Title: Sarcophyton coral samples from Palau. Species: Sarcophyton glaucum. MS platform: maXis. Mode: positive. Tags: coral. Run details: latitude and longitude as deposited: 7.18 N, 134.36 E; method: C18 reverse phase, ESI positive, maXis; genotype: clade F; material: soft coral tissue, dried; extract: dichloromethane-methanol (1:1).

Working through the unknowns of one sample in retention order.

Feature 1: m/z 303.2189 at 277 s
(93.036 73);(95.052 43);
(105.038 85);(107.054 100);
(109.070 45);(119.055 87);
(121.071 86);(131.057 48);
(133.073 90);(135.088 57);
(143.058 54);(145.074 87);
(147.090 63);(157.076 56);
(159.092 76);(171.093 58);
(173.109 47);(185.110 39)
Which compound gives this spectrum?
Fragments with one fitting formula: 159.092 C10H11N2+, 157.076 C10H9N2+.

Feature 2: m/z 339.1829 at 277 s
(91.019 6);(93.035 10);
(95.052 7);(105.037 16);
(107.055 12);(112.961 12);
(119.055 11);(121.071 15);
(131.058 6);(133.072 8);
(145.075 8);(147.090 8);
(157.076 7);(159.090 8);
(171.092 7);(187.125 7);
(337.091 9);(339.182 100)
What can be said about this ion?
Tentative composition C19H23N4O2+. This scan alone may not settle the call.

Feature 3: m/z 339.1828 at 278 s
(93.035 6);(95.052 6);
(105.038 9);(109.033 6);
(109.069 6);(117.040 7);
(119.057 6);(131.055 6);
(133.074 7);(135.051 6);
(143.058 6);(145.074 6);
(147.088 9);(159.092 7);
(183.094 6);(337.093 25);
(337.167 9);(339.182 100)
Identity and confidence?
Tentative composition C19H23N4O2+. This scan alone may not settle the call.

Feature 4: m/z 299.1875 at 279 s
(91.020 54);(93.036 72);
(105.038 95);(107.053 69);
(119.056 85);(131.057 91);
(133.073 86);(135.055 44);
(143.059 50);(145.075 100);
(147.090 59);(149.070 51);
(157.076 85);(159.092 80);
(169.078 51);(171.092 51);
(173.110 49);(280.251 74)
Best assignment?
Fragments with one fitting formula: 159.092 C10H11N2+, 157.076 C10H9N2+.

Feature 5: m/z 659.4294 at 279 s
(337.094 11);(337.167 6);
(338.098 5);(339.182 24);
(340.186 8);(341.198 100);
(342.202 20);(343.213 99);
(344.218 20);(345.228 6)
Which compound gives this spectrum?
Tentative composition C40H60NaO6+. Another ion of the same compound would help confirm this.

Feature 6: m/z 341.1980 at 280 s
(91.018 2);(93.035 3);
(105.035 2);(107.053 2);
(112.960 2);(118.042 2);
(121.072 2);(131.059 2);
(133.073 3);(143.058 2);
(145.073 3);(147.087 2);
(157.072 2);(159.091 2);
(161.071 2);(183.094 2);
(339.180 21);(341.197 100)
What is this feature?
Tentative composition C18H29O6+. May be an in-source fragment.

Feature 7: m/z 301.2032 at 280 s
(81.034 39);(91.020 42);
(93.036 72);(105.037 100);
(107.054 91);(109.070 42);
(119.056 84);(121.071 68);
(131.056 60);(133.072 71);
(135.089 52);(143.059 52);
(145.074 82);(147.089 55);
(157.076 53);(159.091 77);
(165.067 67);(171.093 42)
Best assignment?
Fragments with one fitting formula: 159.091 C10H11N2+, 157.076 C10H9N2+, 81.034 C5H5O+.

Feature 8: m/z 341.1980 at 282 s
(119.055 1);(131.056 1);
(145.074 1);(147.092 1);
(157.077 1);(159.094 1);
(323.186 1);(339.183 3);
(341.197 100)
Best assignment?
Tentative composition C18H29O6+. May be an in-source fragment.

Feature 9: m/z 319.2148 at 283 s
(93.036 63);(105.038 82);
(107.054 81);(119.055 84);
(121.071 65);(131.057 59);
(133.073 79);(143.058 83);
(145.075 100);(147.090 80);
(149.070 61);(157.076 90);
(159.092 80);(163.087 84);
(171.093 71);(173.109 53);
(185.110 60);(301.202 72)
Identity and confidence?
Fragments with one fitting formula: 159.092 C10H11N2+, 157.076 C10H9N2+.

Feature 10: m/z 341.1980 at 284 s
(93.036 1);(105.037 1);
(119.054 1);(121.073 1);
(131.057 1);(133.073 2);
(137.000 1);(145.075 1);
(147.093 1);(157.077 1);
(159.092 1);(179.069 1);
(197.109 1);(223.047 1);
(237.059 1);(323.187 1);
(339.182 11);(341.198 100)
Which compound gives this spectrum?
Tentative composition C18H29O6+. May be an in-source fragment.

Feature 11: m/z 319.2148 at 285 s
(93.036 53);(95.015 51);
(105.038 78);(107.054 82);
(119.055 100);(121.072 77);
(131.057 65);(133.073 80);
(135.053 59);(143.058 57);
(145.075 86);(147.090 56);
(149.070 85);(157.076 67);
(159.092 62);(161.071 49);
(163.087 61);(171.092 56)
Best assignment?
Fragments with one fitting formula: 171.092 C11H11N2+, 159.092 C10H11N2+, 157.076 C10H9N2+.

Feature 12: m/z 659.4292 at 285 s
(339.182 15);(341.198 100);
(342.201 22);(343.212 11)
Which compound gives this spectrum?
Tentative composition C40H60NaO6+. Another ion of the same compound would help confirm this.

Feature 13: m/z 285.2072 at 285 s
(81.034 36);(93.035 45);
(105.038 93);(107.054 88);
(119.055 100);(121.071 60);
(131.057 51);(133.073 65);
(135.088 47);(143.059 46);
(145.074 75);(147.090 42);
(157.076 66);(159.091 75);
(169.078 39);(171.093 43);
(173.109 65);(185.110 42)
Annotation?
Fragments with one fitting formula: 159.091 C10H11N2+, 157.076 C10H9N2+, 81.034 C5H5O+.

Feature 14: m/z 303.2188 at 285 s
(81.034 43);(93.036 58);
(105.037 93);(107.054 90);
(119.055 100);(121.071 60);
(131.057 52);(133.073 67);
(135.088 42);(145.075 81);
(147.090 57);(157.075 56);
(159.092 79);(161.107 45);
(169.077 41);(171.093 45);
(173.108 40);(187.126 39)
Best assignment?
Fragments with one fitting formula: 161.107 C10H13N2+, 159.092 C10H11N2+, 81.034 C5H5O+.

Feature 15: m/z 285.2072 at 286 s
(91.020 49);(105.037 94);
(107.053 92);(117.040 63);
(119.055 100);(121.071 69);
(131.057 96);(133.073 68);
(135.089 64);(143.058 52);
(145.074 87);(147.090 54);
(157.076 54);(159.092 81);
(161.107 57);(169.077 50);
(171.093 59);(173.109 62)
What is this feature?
Fragments with one fitting formula: 161.107 C10H13N2+, 159.092 C10H11N2+, 157.076 C10H9N2+.
